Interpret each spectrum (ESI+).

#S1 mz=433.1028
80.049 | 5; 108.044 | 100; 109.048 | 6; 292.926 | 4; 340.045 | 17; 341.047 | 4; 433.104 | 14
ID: Low-mass fragments fit 108.044 C6H6NO+, 80.049 C5H6N+. Tentative formulas, best first: C18H22N2NaO7S+ (score 0.13, explains 59%). RT = 37 s

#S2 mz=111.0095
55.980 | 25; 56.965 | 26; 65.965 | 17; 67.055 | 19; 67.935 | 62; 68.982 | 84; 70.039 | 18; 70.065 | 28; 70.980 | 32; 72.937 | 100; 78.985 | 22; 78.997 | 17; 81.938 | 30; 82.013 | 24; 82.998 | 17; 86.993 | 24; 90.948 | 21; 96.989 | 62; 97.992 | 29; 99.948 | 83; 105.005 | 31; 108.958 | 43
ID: Unknown. RT = 115 s

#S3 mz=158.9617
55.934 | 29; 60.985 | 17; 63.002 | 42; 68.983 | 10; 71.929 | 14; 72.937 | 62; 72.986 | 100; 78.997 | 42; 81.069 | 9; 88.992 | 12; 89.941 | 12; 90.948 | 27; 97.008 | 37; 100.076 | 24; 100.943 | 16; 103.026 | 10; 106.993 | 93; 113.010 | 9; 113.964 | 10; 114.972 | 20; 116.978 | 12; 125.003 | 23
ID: Reads as inorganic or metal-containing ion. RT = 128 s

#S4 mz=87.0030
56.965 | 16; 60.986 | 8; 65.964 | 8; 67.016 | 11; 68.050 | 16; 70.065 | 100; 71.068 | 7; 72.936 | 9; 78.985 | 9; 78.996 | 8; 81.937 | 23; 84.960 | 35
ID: Reads as inorganic or metal-containing ion. RT = 129 s

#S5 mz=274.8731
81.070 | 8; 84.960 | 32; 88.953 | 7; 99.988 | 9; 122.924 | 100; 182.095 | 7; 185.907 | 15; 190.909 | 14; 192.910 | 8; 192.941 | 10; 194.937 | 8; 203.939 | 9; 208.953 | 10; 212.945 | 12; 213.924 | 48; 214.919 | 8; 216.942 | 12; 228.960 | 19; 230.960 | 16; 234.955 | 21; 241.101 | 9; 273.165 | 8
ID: Reads as inorganic or metal-containing ion. RT = 131 s

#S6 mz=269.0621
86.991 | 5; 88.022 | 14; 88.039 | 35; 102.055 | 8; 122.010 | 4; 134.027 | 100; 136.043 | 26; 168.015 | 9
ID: Tentatively CNC(CSSCC(NC)C(=O)O)C(=O)O (C8H16N2O4S2, [M+H]+). Likely class: Carboxylic acids and derivatives. RT = 136 s.
Assigned peaks: m/z 86.991 C3H3OS+ (loss of C5H14N2O3S) | m/z 88.022 C3H6NS+ (loss of C5H11NO4S) | m/z 88.039 C3H6NO2+ (loss of C5H11NO2S2) | m/z 102.055 C4H8NO2+ (loss of C4H9NO2S2) | m/z 122.010 C3H8NS2+ (loss of C5H9NO4) | m/z 134.027 C4H8NO2S+ (loss of C4H9NO2S) | m/z 136.043 C4H10NO2S+ (loss of C4H7NO2S) | m/z 168.015 C4H10NO2S2+ (loss of C4H7NO2)
Structure candidates for C8H16N2O4S2 [M+H]+, most likely first: CNC(CSSCC(NC)C(=O)O)C(=O)O: 0.62 | none of these: 0.38

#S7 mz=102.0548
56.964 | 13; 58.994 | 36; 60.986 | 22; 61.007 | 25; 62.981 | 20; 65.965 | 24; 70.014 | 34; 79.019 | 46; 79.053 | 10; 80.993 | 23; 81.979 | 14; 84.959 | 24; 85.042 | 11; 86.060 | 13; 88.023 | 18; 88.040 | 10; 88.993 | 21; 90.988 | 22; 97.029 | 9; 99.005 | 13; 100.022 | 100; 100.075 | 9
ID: Best ion formula, uncertain: C4H8NO2+. Much of the strong signal is not assigned to this ion. RT = 141 s

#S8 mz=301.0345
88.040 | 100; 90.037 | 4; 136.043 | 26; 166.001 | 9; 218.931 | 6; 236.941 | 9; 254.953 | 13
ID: Tentatively CC(N)(CSSSCC(C)(N)C(=O)O)C(=O)O (C8H16N2O4S3, [M+H]+). RT = 146 s.
Assigned peaks: m/z 88.040 C3H6NO2+ | m/z 90.037 C3H8NS+ | m/z 136.043 C4H10NO2S+ (loss of C4H7NO2S2)
Structure candidates for C8H16N2O4S3 [M+H]+, most likely first: CC(N)(CSSSCC(C)(N)C(=O)O)C(=O)O: 0.51 | none of these: 0.49

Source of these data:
Species: Pseudomonas protegens
Mass spectrometer: maXis
Preparation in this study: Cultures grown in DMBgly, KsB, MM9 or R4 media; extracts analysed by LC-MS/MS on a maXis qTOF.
Medium: DMBgly
Strain: Pf5
Project: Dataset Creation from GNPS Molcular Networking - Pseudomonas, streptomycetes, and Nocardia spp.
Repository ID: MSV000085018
